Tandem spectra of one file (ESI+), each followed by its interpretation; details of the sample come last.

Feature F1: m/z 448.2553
#1 169.0865 830 "C9H13O3+"
#2 131.0706 323 "C6H11O3+"
#3 123.0807 382 "C8H11O+"
#4 115.0755 784 "C6H11O2+"
#5 113.0600 503 "C6H9O2+"
#6 111.0804 246 "C7H11O+"
#7 109.0649 512 "C7H9O+"
#8 101.0597 284 "C5H9O2+"
#9 99.0441 765 "C5H7O2+"
#10 97.0648 1000 "C6H9O+"
Call: Best ion formula, uncertain: C21H38NO9+. Confidence 0.59. Observed at 3.2 min.

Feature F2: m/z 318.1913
#1 318.1933 97 "C15H28NO6+ precursor"
#2 157.0862 420 "C8H13O3+"
#3 123.0804 86 "C8H11O+"
#4 115.0755 358 "C6H11O2+"
#5 113.0599 136 "C6H9O2+"
#6 111.0806 65 "C7H11O+"
#7 109.0650 70 "C7H9O+"
#8 101.0597 157 "C5H9O2+"
#9 99.0440 1000 "C5H7O2+"
#10 97.0648 485 "C6H9O+"
Call: Ion C15H28NO6+, likely [M+NH4]+ of C15H24O6; structure open. Confidence 0.87. Observed at 3.2 min.
Structure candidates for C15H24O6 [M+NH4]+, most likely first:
  0.11 CC=COC1C(C2COC(C)(C)O2)OC2OC(C)(C)OC21
  0.89 none of these

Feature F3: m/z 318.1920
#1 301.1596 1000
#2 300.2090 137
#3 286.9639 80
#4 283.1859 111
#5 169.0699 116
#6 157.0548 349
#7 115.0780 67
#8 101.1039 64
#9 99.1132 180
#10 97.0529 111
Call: Best ion formula, uncertain: C15H28NO6+. A better scan would help confirm this. Much of the strong signal is not assigned to this ion. Observed at 3.0 min.

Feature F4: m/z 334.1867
#1 306.0200 389
#2 304.0401 323
#3 276.0069 677
#4 131.0705 439 "C6H11O3+"
#5 115.0753 439 "C6H11O2+"
#6 113.0600 591 "C6H9O2+"
#7 109.0650 318 "C7H9O+"
#8 101.0598 485 "C5H9O2+"
#9 99.0441 757 "C5H7O2+"
#10 97.0647 1000 "C6H9O+"
Call: Ion C15H28NO7+, likely [M+NH4]+ of C15H24O7; structure open. A better scan would help confirm this. Confidence 0.75. Observed at 3.6 min.

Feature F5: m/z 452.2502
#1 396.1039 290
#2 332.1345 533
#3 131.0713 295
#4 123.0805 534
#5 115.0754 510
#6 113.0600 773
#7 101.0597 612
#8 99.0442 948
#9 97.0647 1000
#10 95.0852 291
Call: Low-mass fragments fit 123.0805 C8H11O+, 113.0600 C6H9O2+, 101.0597 C5H9O2+, 99.0442 C5H7O2+, 95.0852 C7H11+. No confident formula. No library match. Observed at 3.5 min.

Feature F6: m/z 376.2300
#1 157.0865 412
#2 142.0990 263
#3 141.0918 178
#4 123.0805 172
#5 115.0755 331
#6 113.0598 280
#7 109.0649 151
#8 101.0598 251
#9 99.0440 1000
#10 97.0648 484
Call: Ranked ion formulas (unconfirmed): C16H35NNaO7+ 0.79. The first would be C16H35NO7 as [M+Na]+. Assuming C16H35NNaO7+: assigned ions: 157.0865 C8H13O3+, 141.0918 C8H13O2+, 123.0805 C8H11O+, 115.0755 C6H11O2+, 113.0598 C6H9O2+, 109.0649 C7H9O+, 101.0598 C5H9O2+, 99.0440 C5H7O2+, 97.0648 C6H9O+. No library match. Observed at 3.2 min.

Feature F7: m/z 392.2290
#1 149.0236 238 "C8H5O3+"
#2 141.0907 236 "C8H13O2+"
#3 123.0807 416 "C8H11O+"
#4 115.0756 513 "C6H11O2+"
#5 113.0599 601 "C6H9O2+"
#6 111.0809 220 "C7H11O+"
#7 109.0653 251 "C7H9O+"
#8 101.0600 479 "C5H9O2+"
#9 99.0442 1000 "C5H7O2+"
#10 97.0648 776 "C6H9O+"
Call: Best ion formula, uncertain: C18H34NO8+. Confidence 0.64. Observed at 3.7 min.

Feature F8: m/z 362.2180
#1 157.0866 165 "C8H13O3+"
#2 131.0705 184 "C6H11O3+"
#3 123.0807 343 "C8H11O+"
#4 115.0756 303 "C6H11O2+"
#5 113.0599 363 "C6H9O2+"
#6 111.0805 182 "C7H11O+"
#7 101.0597 413 "C5H9O2+"
#8 99.0440 1000 "C5H7O2+"
#9 97.0648 670 "C6H9O+"
#10 95.0855 136 "C7H11+"
Call: Ion C17H32NO7+, likely [M+NH4]+ of C17H28O7; structure open. Confidence 0.79. Observed at 3.4 min.

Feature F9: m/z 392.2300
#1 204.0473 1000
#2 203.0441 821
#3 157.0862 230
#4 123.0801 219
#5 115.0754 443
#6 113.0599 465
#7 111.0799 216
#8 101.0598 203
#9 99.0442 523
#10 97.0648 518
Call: Low-mass fragments fit 157.0862 C8H13O3+, 115.0754 C6H11O2+, 113.0599 C6H9O2+, 101.0598 C5H9O2+, 99.0442 C5H7O2+, 97.0648 C6H9O+. No confident formula. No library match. Observed at 3.1 min.

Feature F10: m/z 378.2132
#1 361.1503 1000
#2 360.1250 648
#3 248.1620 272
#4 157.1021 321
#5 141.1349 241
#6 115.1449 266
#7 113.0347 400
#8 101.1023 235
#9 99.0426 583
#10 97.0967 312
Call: Low-mass fragments fit 157.1021 C12H13+, 113.0347 C4H5N2O2+. No confident formula. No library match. Observed at 3.4 min.

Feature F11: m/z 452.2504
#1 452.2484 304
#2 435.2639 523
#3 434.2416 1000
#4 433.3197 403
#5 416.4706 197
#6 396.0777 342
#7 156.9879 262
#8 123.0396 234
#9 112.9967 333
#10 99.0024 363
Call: Neutral losses: H2O to 434.2416. No confident formula. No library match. Observed at 3.7 min.

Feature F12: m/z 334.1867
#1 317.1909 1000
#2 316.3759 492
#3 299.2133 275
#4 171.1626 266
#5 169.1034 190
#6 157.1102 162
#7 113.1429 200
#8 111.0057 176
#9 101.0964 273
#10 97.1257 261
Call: Ion formula C15H28NO7+; adduct and structure open. A better scan would help confirm this. Much of the strong signal is not assigned to this ion. Observed at 3.6 min.

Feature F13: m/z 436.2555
#1 203.0974 109
#2 157.0864 214 "C8H13O3+"
#3 141.0908 240 "C8H13O2+"
#4 127.0752 108 "C7H11O2+"
#5 123.0806 328 "C8H11O+"
#6 115.0755 439 "C6H11O2+"
#7 113.0599 299 "C6H9O2+"
#8 101.0599 306 "C5H9O2+"
#9 99.0440 1000 "C5H7O2+"
#10 97.0648 632 "C6H9O+"
Call: Best ion formula, uncertain: C20H38NO9+. A better scan would help confirm this. Confidence 0.53. Observed at 3.5 min.

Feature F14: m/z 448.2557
#1 169.0864 715 "C9H13O3+"
#2 131.0706 360 "C6H11O3+"
#3 123.0806 264 "C8H11O+"
#4 115.0755 802 "C6H11O2+"
#5 113.0600 409 "C6H9O2+"
#6 111.0804 198 "C7H11O+"
#7 109.0650 388 "C7H9O+"
#8 101.0598 375 "C5H9O2+"
#9 99.0441 611 "C5H7O2+"
#10 97.0647 1000 "C6H9O+"
Call: Best ion formula, uncertain: C21H38NO9+. Confidence 0.59. Observed at 3.3 min.

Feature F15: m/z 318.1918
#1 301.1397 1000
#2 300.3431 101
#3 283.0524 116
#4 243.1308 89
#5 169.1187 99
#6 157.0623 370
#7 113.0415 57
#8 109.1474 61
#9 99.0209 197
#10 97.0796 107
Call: Ion formula C15H28NO6+; adduct and structure open. A better scan would help confirm this. Much of the strong signal is not assigned to this ion. Observed at 3.6 min.

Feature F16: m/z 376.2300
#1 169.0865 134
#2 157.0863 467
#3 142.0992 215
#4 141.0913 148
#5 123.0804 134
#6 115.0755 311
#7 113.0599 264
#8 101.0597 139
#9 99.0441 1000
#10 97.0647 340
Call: Ranked ion formulas (unconfirmed): C16H35NNaO7+ 0.81. The first would be C16H35NO7 as [M+Na]+. Assuming C16H35NNaO7+: main product ions: 169.0865 C9H13O3+, 157.0863 C8H13O3+, 141.0913 C8H13O2+, 123.0804 C8H11O+, 115.0755 C6H11O2+, 113.0599 C6H9O2+, 101.0597 C5H9O2+, 99.0441 C5H7O2+, 97.0647 C6H9O+. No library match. Observed at 3.5 min.

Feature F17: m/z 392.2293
#1 169.0863 282 "C9H13O3+"
#2 157.0871 243 "C8H13O3+"
#3 131.0706 261 "C6H11O3+"
#4 123.0808 389 "C8H11O+"
#5 115.0755 468 "C6H11O2+"
#6 113.0598 761 "C6H9O2+"
#7 109.0650 217 "C7H9O+"
#8 101.0596 416 "C5H9O2+"
#9 99.0441 1000 "C5H7O2+"
#10 97.0647 738 "C6H9O+"
Call: Best ion formula, uncertain: C18H34NO8+. Confidence 0.64. Observed at 3.3 min.

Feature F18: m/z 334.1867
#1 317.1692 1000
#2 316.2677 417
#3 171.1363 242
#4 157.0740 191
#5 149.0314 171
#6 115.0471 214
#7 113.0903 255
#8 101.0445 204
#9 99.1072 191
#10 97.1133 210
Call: Ion formula C15H28NO7+; adduct and structure open. A better scan would help confirm this. Much of the strong signal is not assigned to this ion. Observed at 3.4 min.

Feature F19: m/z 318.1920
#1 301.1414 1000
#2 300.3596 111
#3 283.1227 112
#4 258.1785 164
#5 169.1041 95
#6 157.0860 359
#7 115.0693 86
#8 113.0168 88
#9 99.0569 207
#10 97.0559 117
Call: Ion formula C15H28NO6+; adduct and structure open. A better scan would help confirm this. Much of the strong signal is not assigned to this ion. Observed at 3.4 min.

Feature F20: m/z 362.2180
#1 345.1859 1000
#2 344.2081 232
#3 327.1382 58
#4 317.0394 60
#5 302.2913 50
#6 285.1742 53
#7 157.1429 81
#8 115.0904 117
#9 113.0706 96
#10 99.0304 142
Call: Ion formula C17H32NO7+; adduct and structure open. A better scan would help confirm this. Much of the strong signal is not assigned to this ion. Observed at 3.4 min.

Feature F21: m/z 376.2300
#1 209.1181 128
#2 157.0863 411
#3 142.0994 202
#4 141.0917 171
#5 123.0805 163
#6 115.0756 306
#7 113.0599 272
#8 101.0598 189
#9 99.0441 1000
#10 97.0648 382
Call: Ranked ion formulas (unconfirmed): C16H35NNaO7+ 0.73. The first would be C16H35NO7 as [M+Na]+. Assuming C16H35NNaO7+: main product ions: 157.0863 C8H13O3+, 141.0917 C8H13O2+, 123.0805 C8H11O+, 115.0756 C6H11O2+, 113.0599 C6H9O2+, 101.0598 C5H9O2+, 99.0441 C5H7O2+, 97.0648 C6H9O+. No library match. Observed at 3.3 min.

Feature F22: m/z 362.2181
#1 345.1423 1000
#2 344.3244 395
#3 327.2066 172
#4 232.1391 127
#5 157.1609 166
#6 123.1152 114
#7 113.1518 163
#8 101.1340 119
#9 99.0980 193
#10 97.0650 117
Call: Ion formula C17H32NO7+; adduct and structure open. A better scan would help confirm this. Much of the strong signal is not assigned to this ion. Observed at 3.1 min.

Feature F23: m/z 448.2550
#1 169.0865 778 "C9H13O3+"
#2 131.0708 324 "C6H11O3+"
#3 123.0808 360 "C8H11O+"
#4 115.0755 715 "C6H11O2+"
#5 113.0599 482 "C6H9O2+"
#6 111.0807 246 "C7H11O+"
#7 109.0649 331 "C7H9O+"
#8 101.0598 396 "C5H9O2+"
#9 99.0441 836 "C5H7O2+"
#10 97.0648 1000 "C6H9O+"
Call: Best ion formula, uncertain: C21H38NO9+. Confidence 0.59. Observed at 3.5 min.

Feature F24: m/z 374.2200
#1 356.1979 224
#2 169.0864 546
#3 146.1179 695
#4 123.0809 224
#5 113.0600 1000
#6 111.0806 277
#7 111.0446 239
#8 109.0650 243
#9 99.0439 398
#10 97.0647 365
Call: Low-mass fragments fit 146.1179 C7H16NO2+, 123.0809 C8H11O+, 113.0600 C6H9O2+, 111.0806 C7H11O+, 111.0446 C6H7O2+, 109.0650 C7H9O+. No confident formula. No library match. Observed at 3.2 min.

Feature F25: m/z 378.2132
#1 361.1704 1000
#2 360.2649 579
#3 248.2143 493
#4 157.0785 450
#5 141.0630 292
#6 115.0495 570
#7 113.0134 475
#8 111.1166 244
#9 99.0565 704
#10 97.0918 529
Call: Low-mass fragments fit 111.1166 C8H15+. No confident formula. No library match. Observed at 3.6 min.

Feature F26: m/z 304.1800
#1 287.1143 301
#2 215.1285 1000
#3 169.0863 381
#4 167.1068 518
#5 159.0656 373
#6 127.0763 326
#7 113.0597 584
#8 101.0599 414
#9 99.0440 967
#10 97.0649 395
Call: Low-mass fragments fit 127.0763 C7H11O2+, 101.0599 C5H9O2+, 97.0649 C6H9O+. No confident formula. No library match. Observed at 3.1 min.

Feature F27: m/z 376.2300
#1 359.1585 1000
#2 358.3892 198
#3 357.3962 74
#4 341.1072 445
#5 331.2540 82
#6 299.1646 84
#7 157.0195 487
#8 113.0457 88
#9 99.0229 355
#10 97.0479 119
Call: No confident formula. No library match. Observed at 3.5 min.

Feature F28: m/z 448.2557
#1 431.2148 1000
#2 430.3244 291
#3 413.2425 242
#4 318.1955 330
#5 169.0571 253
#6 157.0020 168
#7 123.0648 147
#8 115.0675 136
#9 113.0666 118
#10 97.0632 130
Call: Best ion formula, uncertain: C21H38NO9+. A better scan would help confirm this. Observed at 3.3 min.

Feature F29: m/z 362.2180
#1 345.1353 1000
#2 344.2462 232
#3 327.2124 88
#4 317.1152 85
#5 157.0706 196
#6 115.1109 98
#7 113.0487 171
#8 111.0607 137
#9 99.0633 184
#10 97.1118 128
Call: Ion formula C17H32NO7+; adduct and structure open. A better scan would help confirm this. Much of the strong signal is not assigned to this ion. Observed at 3.6 min.

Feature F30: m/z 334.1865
#1 215.1285 407 "C11H19O4+"
#2 169.0868 415 "C9H13O3+"
#3 131.0704 542 "C6H11O3+"
#4 123.0806 299 "C8H11O+"
#5 115.0757 570 "C6H11O2+"
#6 113.0603 524 "C6H9O2+"
#7 111.0806 288 "C7H11O+"
#8 101.0600 737 "C5H9O2+"
#9 99.0441 551 "C5H7O2+"
#10 97.0646 1000 "C6H9O+"
Call: Ion C15H28NO7+, likely [M+NH4]+ of C15H24O7; structure open. A better scan would help confirm this. Confidence 0.75. Observed at 3.2 min.

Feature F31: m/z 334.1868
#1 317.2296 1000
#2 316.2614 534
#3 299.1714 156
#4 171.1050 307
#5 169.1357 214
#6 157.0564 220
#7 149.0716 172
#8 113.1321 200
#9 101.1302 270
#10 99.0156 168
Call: Ion formula C15H28NO7+; adduct and structure open. A better scan would help confirm this. Much of the strong signal is not assigned to this ion. Observed at 3.8 min.

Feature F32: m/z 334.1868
#1 215.1290 234 "C11H19O4+"
#2 185.1544 302 "C11H21O2+"
#3 169.0865 464 "C9H13O3+"
#4 131.0707 471 "C6H11O3+"
#5 123.0804 222 "C8H11O+"
#6 115.0759 409 "C6H11O2+"
#7 113.0599 469 "C6H9O2+"
#8 101.0598 499 "C5H9O2+"
#9 99.0441 760 "C5H7O2+"
#10 97.0648 1000 "C6H9O+"
Call: Ion C15H28NO7+, likely [M+NH4]+ of C15H24O7; structure open. A better scan would help confirm this. Confidence 0.75. Observed at 3.7 min.

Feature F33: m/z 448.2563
#1 169.0864 648 "C9H13O3+"
#2 131.0707 388 "C6H11O3+"
#3 123.0805 366 "C8H11O+"
#4 115.0755 975 "C6H11O2+"
#5 113.0599 538 "C6H9O2+"
#6 111.0808 271 "C7H11O+"
#7 109.0650 354 "C7H9O+"
#8 101.0599 401 "C5H9O2+"
#9 99.0441 682 "C5H7O2+"
#10 97.0647 1000 "C6H9O+"
Call: Best ion formula, uncertain: C21H38NO9+. Confidence 0.59. Observed at 3.7 min.

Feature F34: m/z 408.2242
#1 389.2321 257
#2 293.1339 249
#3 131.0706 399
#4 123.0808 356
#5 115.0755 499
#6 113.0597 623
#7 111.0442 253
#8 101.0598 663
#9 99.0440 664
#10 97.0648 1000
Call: Low-mass fragments fit 131.0706 C6H11O3+, 123.0808 C8H11O+, 115.0755 C6H11O2+, 113.0597 C6H9O2+, 111.0442 C6H7O2+, 101.0598 C5H9O2+, 99.0440 C5H7O2+, 97.0648 C6H9O+. Ranked ion formulas (unconfirmed): C18H34NO9+ 0.32; C19H38NO4S2+ 0.25. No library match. Observed at 3.0 min.

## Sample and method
MS platform: LTQ Velos ETD
Run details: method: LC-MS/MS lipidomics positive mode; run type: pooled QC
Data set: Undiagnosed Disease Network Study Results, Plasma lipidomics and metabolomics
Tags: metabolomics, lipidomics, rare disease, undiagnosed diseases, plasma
